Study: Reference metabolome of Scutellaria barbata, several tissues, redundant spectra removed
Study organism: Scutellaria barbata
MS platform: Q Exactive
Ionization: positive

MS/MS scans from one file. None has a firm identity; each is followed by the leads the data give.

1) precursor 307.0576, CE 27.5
m_z=70.0406, h=2
m_z=105.0702, h=3
m_z=131.0489, h=6, id=C9H7O+ loss of C7H5NaO4
m_z=139.0026, h=2
m_z=157.0128, h=4, id=C6H5O5+ loss of C10H7Na
m_z=166.9976, h=1
m_z=185.0077, h=2
m_z=202.9949, h=100
m_z=203.9987, h=3
m_z=204.0290, h=1
m_z=221.0051, h=22
m_z=243.0629, h=3
m_z=244.0215, h=1
m_z=271.0600, h=1
m_z=289.2354, h=1
m_z=307.0576, h=42, id=precursor
What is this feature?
C16H12NaO5+; most likely C16H12O5 as [M+Na]+. No structure assigned.

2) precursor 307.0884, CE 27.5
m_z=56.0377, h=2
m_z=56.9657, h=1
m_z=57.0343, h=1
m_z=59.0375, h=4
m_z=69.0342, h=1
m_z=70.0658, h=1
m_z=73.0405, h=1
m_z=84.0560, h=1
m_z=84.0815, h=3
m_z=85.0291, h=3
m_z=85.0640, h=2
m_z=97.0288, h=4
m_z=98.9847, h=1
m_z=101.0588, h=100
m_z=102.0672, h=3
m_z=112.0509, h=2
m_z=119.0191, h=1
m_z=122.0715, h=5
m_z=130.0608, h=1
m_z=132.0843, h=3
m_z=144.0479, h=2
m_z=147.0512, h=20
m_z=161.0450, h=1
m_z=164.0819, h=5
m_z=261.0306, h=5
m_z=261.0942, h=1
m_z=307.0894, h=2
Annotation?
Ranked ion formulas (unconfirmed): C9H15N4O8+ (68% of fragment height).

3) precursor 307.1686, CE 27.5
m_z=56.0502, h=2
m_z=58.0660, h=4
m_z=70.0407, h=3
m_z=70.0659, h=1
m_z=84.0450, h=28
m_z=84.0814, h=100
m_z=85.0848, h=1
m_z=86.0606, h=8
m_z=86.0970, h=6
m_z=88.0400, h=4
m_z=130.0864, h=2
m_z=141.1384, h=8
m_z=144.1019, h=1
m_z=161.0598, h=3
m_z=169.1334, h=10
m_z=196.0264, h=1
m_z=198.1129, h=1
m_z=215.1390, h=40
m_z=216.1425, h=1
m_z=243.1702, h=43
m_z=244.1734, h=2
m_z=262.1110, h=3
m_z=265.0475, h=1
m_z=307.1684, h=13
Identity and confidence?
Ranked ion formulas (unconfirmed): C13H27N2O4S+ (87% of fragment height). Top candidate: [M+H]+ of C13H26N2O4S. If C13H27N2O4S+: fragments: 243.1702 C12H23N2O3+, 215.1390 C10H19N2O3+, 169.1334 C9H17N2O+, 141.1384 C8H17N2+, 86.0970 C5H12N+, 86.0606 C4H8NO+, 84.0814 C5H10N+, 84.0450 C4H6NO+, 58.0660 C3H8N+.

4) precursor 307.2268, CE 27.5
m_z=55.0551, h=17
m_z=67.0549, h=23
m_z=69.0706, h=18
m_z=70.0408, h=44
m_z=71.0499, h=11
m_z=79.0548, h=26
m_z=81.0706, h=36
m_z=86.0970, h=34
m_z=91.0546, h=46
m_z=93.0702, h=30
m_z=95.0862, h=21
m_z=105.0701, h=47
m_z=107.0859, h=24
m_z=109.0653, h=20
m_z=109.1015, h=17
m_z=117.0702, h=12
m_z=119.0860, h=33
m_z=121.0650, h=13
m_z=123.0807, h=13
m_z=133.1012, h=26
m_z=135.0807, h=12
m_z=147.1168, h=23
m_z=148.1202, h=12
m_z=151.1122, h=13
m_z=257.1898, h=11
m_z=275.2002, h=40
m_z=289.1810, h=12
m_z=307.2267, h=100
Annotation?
Precursor loses CH4O to 275.2002. Fragments with one fitting formula: 151.1122 C10H15O+, 147.1168 C11H15+, 135.0807 C9H11O+, 133.1012 C10H13+, 123.0807 C8H11O+, 121.0650 C8H9O+, 119.0860 C9H11+, 117.0702 C9H9+, 109.1015 C8H13+, 109.0653 C7H9O+, 107.0859 C8H11+, 105.0701 C8H9+, 95.0862 C7H11+, 93.0702 C7H9+, 91.0546 C7H7+, 86.0970 C5H12N+, 79.0548 C6H7+, 67.0549 C5H7+.

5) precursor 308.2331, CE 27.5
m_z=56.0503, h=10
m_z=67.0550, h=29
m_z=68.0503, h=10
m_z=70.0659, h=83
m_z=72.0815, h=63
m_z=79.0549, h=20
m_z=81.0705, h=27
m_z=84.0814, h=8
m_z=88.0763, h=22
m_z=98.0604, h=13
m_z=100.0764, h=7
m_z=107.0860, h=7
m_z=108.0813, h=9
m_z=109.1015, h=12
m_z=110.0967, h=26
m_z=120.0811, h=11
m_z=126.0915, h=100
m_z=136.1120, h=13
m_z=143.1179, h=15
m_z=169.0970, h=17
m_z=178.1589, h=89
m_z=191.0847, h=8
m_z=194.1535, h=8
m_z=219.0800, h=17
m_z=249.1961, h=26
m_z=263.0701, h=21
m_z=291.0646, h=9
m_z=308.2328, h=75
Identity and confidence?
Fragments with one fitting formula: 169.0970 C8H13N2O2+, 143.1179 C7H15N2O+, 136.1120 C9H14N+, 126.0915 C7H12NO+, 120.0811 C8H10N+, 110.0967 C7H12N+, 109.1015 C8H13+, 108.0813 C7H10N+, 107.0860 C8H11+, 100.0764 C5H10NO+, 98.0604 C5H8NO+, 88.0763 C4H10NO+, 84.0814 C5H10N+, 81.0705 C6H9+, 79.0549 C6H7+.

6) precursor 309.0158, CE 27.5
m_z=53.0393, h=5, id=C4H5+
m_z=65.0394, h=21, id=C5H5+
m_z=68.9978, h=5, id=C3HO2+
m_z=70.0405, h=6
m_z=70.0657, h=7
m_z=72.0814, h=3
m_z=81.0340, h=11, id=C5H5O+
m_z=91.0546, h=7, id=C7H7+
m_z=93.0339, h=6, id=C6H5O+
m_z=100.0761, h=26
m_z=105.0705, h=3
m_z=109.0288, h=7, id=C6H5O2+ loss of C9H5KO3
m_z=121.0285, h=23, id=C7H5O2+ loss of C8H5KO3
m_z=140.1073, h=9
m_z=142.1227, h=10
m_z=147.0440, h=6, id=C9H7O2+ loss of C6H3KO3
m_z=149.0233, h=28, id=C8H5O3+ loss of C7H5KO2
m_z=152.1069, h=5
m_z=161.0231, h=10, id=C9H5O3+ loss of C6H5KO2
m_z=167.0338, h=32, id=C8H7O4+ loss of C7H3KO
m_z=171.1492, h=9
m_z=177.0181, h=69, id=C9H5O4+ loss of C6H5KO
m_z=195.0286, h=39, id=C9H7O5+ loss of C6H3K
m_z=204.0288, h=4
m_z=205.0130, h=100
m_z=206.0445, h=7
m_z=223.0233, h=38
m_z=281.0806, h=4
Which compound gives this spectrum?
Tentative composition C15H10KO5+.
Structure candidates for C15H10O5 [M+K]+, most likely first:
- 7% Genistein, O=c1c(-c2ccc(O)cc2)coc2cc(O)cc(O)c12
- 4% Apigenin, O=c1cc(-c2ccc(O)cc2)oc2cc(O)cc(O)c12
- 89% something else

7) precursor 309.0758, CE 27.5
m_z=65.0393, h=1
m_z=68.9978, h=2
m_z=81.0341, h=1
m_z=91.0549, h=3
m_z=105.0338, h=1
m_z=109.0288, h=3
m_z=121.0284, h=1
m_z=135.0076, h=4
m_z=137.0233, h=15, id=C7H5O3+ loss of C11H8O2
m_z=149.0233, h=2
m_z=161.0233, h=37, id=C9H5O3+ loss of C9H8O2
m_z=162.0274, h=1
m_z=177.0182, h=5, id=C9H5O4+ loss of C9H8O
m_z=205.0132, h=100
m_z=206.0166, h=3
m_z=223.0239, h=2
m_z=309.0755, h=25, id=precursor
What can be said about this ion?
C18H13O5+; most likely C18H12O5 as [M+H]+. No structure assigned.

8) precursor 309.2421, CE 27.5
m_z=53.0394, h=16, id=C4H5+
m_z=55.0551, h=30, id=C4H7+
m_z=67.0550, h=65, id=C5H7+
m_z=69.0706, h=43, id=C5H9+
m_z=70.0407, h=63
m_z=79.0548, h=40, id=C6H7+
m_z=81.0341, h=70, id=C5H5O+
m_z=81.0705, h=57, id=C6H9+
m_z=83.0498, h=18, id=C5H7O+
m_z=83.0861, h=11, id=C6H11+
m_z=91.0548, h=21, id=C7H7+
m_z=93.0703, h=36, id=C7H9+
m_z=95.0496, h=38, id=C6H7O+
m_z=95.0861, h=27, id=C7H11+
m_z=97.1018, h=12, id=C7H13+
m_z=105.0703, h=24, id=C8H9+
m_z=107.0859, h=32, id=C8H11+
m_z=109.1014, h=19, id=C8H13+
m_z=119.0858, h=18, id=C9H11+ loss of C10H22O3
m_z=121.1015, h=13, id=C9H13+ loss of C10H20O3
m_z=125.0963, h=21, id=C8H13O+ loss of C11H20O2
m_z=133.1012, h=20, id=C10H13+ loss of C9H20O3
m_z=135.1167, h=11, id=C10H15+ loss of C9H18O3
m_z=147.1165, h=20, id=C11H15+ loss of C8H18O3
m_z=149.1325, h=10, id=C11H17+ loss of C8H16O3
m_z=151.1117, h=43, id=C10H15O+ loss of C9H18O2
m_z=161.1326, h=11, id=C12H17+ loss of C7H16O3
m_z=277.2162, h=100, id=C18H29O2+ loss of CH4O
What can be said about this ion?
A weak lead: FA 18:3;O methyl ester, C19H32O3, [M+H]+.

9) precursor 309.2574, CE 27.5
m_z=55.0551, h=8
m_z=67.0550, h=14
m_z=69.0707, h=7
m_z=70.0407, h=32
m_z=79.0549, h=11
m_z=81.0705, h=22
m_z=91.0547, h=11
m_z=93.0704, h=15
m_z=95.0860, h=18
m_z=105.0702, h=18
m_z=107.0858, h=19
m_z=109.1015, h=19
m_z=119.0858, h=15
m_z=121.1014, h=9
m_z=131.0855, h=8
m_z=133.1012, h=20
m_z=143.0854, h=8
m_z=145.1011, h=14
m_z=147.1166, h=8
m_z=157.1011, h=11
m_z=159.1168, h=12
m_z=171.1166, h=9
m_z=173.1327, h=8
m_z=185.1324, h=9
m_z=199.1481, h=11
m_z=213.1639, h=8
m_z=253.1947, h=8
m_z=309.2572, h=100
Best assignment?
Precursor loses C4H8 to 253.1947. Fragments with one fitting formula: 173.1327 C13H17+, 171.1166 C13H15+, 159.1168 C12H15+, 157.1011 C12H13+, 147.1166 C11H15+, 145.1011 C11H13+, 143.0854 C11H11+, 133.1012 C10H13+, 131.0855 C10H11+, 121.1014 C9H13+, 119.0858 C9H11+, 109.1015 C8H13+, 107.0858 C8H11+, 105.0702 C8H9+, 95.0860 C7H11+, 93.0704 C7H9+, 91.0547 C7H7+, 81.0705 C6H9+, 79.0549 C6H7+.

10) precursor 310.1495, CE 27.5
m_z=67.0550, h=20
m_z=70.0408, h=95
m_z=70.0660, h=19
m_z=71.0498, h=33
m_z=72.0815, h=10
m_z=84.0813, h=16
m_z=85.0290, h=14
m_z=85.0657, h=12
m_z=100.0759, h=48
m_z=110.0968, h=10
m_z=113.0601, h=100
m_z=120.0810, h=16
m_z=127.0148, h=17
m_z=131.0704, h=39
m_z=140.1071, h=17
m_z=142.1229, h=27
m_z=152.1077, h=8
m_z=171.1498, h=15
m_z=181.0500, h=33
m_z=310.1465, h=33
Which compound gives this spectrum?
Fragments with one fitting formula: 152.1077 C9H14NO+, 142.1229 C8H16NO+, 140.1071 C8H14NO+, 131.0704 C6H11O3+, 113.0601 C6H9O2+, 110.0968 C7H12N+, 100.0759 C5H10NO+, 85.0290 C4H5O2+, 84.0813 C5H10N+.

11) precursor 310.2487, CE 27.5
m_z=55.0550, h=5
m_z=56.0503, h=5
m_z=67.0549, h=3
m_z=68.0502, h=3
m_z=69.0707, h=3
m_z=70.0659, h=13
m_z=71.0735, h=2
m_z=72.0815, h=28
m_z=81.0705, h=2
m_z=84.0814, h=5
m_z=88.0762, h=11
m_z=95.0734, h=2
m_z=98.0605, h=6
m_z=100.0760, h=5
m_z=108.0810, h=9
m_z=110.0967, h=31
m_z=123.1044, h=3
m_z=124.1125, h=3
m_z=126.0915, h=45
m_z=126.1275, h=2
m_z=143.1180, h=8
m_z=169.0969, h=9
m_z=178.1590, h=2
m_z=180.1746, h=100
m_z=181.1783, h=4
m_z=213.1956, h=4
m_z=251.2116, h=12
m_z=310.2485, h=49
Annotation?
Fragments with one fitting formula: 143.1180 C7H15N2O+, 126.0915 C7H12NO+, 110.0967 C7H12N+, 108.0810 C7H10N+, 98.0605 C5H8NO+, 88.0762 C4H10NO+. Ranked ion formulas (unconfirmed): C17H32N3O2+ (69% of fragment height).

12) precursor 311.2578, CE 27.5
m_z=55.0187, h=2
m_z=55.0551, h=73, id=C4H7+
m_z=57.0343, h=27, id=C3H5O+
m_z=57.0707, h=35, id=C4H9+
m_z=67.0550, h=10, id=C5H7+
m_z=69.0706, h=77, id=C5H9+
m_z=70.0408, h=5
m_z=71.0863, h=23, id=C5H11+
m_z=79.0549, h=8, id=C6H7+
m_z=81.0705, h=14, id=C6H9+
m_z=83.0861, h=65, id=C6H11+
m_z=85.1017, h=8, id=C6H13+
m_z=93.0705, h=9, id=C7H9+
m_z=95.0860, h=12, id=C7H11+
m_z=97.0651, h=6, id=C6H9O+
m_z=97.1016, h=46, id=C7H13+
m_z=107.0858, h=7, id=C8H11+
m_z=109.1014, h=5, id=C8H13+
m_z=111.0807, h=3, id=C7H11O+
m_z=111.1171, h=14, id=C8H15+
m_z=121.1012, h=9, id=C9H13+ loss of C10H22O3
m_z=123.1171, h=2
m_z=125.0962, h=3, id=C8H13O+ loss of C11H22O2
m_z=125.1325, h=2
m_z=135.1167, h=6, id=C10H15+ loss of C9H20O3
m_z=139.1114, h=3
m_z=149.1323, h=4, id=C11H17+ loss of C8H18O3
m_z=311.2577, h=100, id=precursor
What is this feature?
A weak lead: MG 16:1, C19H36O4, [M+H-H2O]+.

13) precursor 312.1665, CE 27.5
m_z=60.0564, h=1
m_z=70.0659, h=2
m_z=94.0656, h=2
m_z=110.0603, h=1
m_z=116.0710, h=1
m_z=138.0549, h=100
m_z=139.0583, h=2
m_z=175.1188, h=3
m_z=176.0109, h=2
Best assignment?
Fragments with one fitting formula: 138.0549 C7H8NO2+.

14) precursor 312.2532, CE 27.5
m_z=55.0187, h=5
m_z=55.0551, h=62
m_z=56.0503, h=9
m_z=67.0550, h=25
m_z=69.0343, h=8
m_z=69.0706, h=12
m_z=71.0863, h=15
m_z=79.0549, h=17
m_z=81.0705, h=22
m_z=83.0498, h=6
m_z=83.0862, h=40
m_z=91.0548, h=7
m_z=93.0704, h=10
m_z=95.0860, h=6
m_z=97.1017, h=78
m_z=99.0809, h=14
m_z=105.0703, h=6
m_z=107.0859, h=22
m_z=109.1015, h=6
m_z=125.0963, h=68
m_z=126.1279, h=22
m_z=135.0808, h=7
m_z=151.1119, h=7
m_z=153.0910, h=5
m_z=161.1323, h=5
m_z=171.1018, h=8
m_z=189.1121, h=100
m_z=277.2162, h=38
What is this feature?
Precursor loses H2O + NH3 to 277.2162. Fragments with one fitting formula: 171.1018 C9H15O3+, 151.1119 C10H15O+, 126.1279 C8H16N+, 125.0963 C8H13O+, 109.1015 C8H13+, 107.0859 C8H11+, 105.0703 C8H9+, 99.0809 C6H11O+, 97.1017 C7H13+, 95.0860 C7H11+, 93.0704 C7H9+, 91.0548 C7H7+, 83.0862 C6H11+, 83.0498 C5H7O+, 81.0705 C6H9+, 79.0549 C6H7+.

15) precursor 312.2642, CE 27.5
m_z=55.0550, h=13, id=C4H7+
m_z=57.0344, h=7, id=C3H5O+
m_z=67.0549, h=31, id=C5H7+
m_z=70.0660, h=30, id=C4H8N+
m_z=72.0451, h=6, id=C3H6NO+
m_z=72.0815, h=43, id=C4H10N+
m_z=79.0548, h=37, id=C6H7+
m_z=81.0705, h=11, id=C6H9+
m_z=83.0499, h=22, id=C5H7O+
m_z=84.0813, h=7, id=C5H10N+
m_z=100.0762, h=94, id=C5H10NO+
m_z=103.9121, h=6
m_z=107.0859, h=40, id=C8H11+
m_z=110.0967, h=9, id=C7H12N+
m_z=124.1122, h=100, id=C8H14N+ loss of C9H20N2O2
m_z=125.0962, h=84, id=C8H13O+ loss of C9H21N3O
m_z=152.1071, h=10, id=C9H14NO+ loss of C8H20N2O
m_z=155.1177, h=8, id=C8H15N2O+ loss of C9H19NO
m_z=171.1495, h=20, id=C9H19N2O+ loss of C8H15NO
m_z=188.1757, h=13, id=C9H22N3O+ loss of C8H12O
m_z=196.1696, h=69, id=C12H22NO+ loss of C5H12N2O
m_z=224.1645, h=11, id=C13H22NO2+ loss of C4H12N2
m_z=240.2071, h=21, id=C13H26N3O+ loss of C4H8O
m_z=258.9726, h=6
m_z=265.9438, h=7
m_z=295.2378, h=7, id=C17H31N2O2+ loss of NH3
m_z=298.8384, h=6
m_z=312.2641, h=98, id=precursor
Best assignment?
Tentative composition C17H34N3O2+.

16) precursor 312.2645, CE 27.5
m_z=65.0393, h=4
m_z=67.0550, h=10, id=C5H7+
m_z=69.0343, h=5, id=C4H5O+
m_z=70.0659, h=18, id=C4H8N+
m_z=72.0451, h=3
m_z=72.0815, h=23, id=C4H10N+
m_z=81.0341, h=6, id=C5H5O+
m_z=81.0705, h=7, id=C6H9+
m_z=84.0814, h=9, id=C5H10N+
m_z=85.0289, h=5, id=C4H5O2+
m_z=98.0969, h=5, id=C6H12N+
m_z=99.0810, h=3
m_z=100.0762, h=59, id=C5H10NO+
m_z=109.0285, h=3
m_z=110.0966, h=8, id=C7H12N+
m_z=125.0598, h=3
m_z=136.1122, h=6, id=C9H14N+ loss of C8H20N2O2
m_z=151.0390, h=86
m_z=155.1177, h=6, id=C8H15N2O+ loss of C9H19NO
m_z=169.0497, h=5
m_z=169.1329, h=4
m_z=171.1491, h=16, id=C9H19N2O+ loss of C8H15NO
m_z=196.1696, h=100, id=C12H22NO+ loss of C5H12N2O
m_z=197.1721, h=3
m_z=224.1644, h=11, id=C13H22NO2+ loss of C4H12N2
m_z=295.0818, h=5
m_z=295.2380, h=5, id=C17H31N2O2+ loss of NH3
m_z=312.2642, h=62, id=precursor
Best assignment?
Tentative composition C17H34N3O2+.

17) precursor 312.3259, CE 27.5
m_z=55.0551, h=14, id=C4H7+
m_z=57.0708, h=5, id=C4H9+
m_z=58.0659, h=3, id=C3H8N+
m_z=62.0609, h=7, id=C2H8NO+
m_z=67.0550, h=2, id=C5H7+
m_z=69.0706, h=14, id=C5H9+
m_z=71.0862, h=2, id=C5H11+
m_z=74.0607, h=1, id=C3H8NO+
m_z=79.0548, h=1, id=C6H7+
m_z=81.0705, h=2, id=C6H9+
m_z=83.0861, h=6, id=C6H11+
m_z=85.1020, h=1, id=C6H13+
m_z=91.0551, h=1
m_z=93.0703, h=2, id=C7H9+
m_z=95.0498, h=1
m_z=95.0860, h=2, id=C7H11+
m_z=97.1016, h=3, id=C7H13+
m_z=105.0702, h=1
m_z=107.0858, h=1, id=C8H11+
m_z=111.1172, h=1, id=C8H15+
m_z=119.0857, h=1
m_z=121.1013, h=2, id=C9H13+ loss of C11H29NO
m_z=142.9384, h=1
m_z=145.1013, h=1
m_z=210.1207, h=1
m_z=294.2298, h=2
m_z=294.3161, h=2, id=C20H40N+ loss of H2O
m_z=312.3257, h=100, id=precursor
What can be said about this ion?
C20H42NO+; most likely C20H41NO as [M+H]+. No structure assigned.
Structure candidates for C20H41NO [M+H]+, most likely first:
- 46% 2-[[(Z)-octadec-9-enyl]amino]ethanol, CCCCCCCCC=CCCCCCCCCNCCO
- 54% something else

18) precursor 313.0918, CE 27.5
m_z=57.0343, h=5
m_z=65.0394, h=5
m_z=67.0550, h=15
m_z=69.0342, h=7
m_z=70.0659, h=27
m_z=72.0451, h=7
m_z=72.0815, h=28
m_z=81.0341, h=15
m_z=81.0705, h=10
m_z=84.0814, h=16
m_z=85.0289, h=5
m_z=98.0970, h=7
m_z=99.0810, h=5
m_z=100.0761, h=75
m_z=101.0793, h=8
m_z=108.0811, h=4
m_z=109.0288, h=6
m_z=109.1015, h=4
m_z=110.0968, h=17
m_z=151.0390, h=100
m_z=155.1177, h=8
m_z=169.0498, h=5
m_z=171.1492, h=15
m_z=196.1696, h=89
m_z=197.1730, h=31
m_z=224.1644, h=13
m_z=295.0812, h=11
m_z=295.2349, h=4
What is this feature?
Precursor loses H2O to 295.0812, C6H10O5 to 151.0390. Fragments with one fitting formula: 169.0498 C8H9O4+, 110.0968 C7H12N+, 109.0288 C6H5O2+, 100.0761 C5H10NO+, 98.0970 C6H12N+, 85.0289 C4H5O2+, 84.0814 C5H10N+, 81.0705 C6H9+, 81.0341 C5H5O+.

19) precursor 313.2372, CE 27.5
m_z=55.0187, h=30, id=C3H3O+
m_z=55.0552, h=65, id=C4H7+
m_z=67.0550, h=100, id=C5H7+
m_z=69.0706, h=43, id=C5H9+
m_z=71.0863, h=17, id=C5H11+
m_z=79.0549, h=66, id=C6H7+
m_z=81.0705, h=85, id=C6H9+
m_z=83.0862, h=35, id=C6H11+
m_z=91.0548, h=41, id=C7H7+
m_z=93.0702, h=67, id=C7H9+
m_z=95.0861, h=52, id=C7H11+
m_z=97.0652, h=20, id=C6H9O+
m_z=97.1017, h=18, id=C7H13+
m_z=105.0705, h=23, id=C8H9+
m_z=107.0858, h=34, id=C8H11+
m_z=109.1019, h=38, id=C8H13+
m_z=111.0807, h=27, id=C7H11O+
m_z=121.1014, h=22, id=C9H13+ loss of C9H20O4
m_z=133.1014, h=20, id=C10H13+ loss of C8H20O4
m_z=135.1169, h=22, id=C10H15+ loss of C8H18O4
m_z=139.1118, h=23, id=C9H15O+ loss of C9H18O3
m_z=147.1171, h=20, id=C11H15+ loss of C7H18O4
m_z=149.1325, h=35, id=C11H17+ loss of C7H16O4
m_z=173.1178, h=19, id=C9H17O3+ loss of C9H16O
m_z=195.1381, h=20, id=C12H19O2+ loss of C6H14O2
m_z=259.2054, h=20, id=C18H27O+ loss of 3 H2O
m_z=277.2159, h=67, id=C18H29O2+ loss of 2 H2O
m_z=295.2266, h=31, id=C18H31O3+ loss of H2O
What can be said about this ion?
C18H33O4+; most likely C18H32O4 as [M+H]+. No structure assigned.
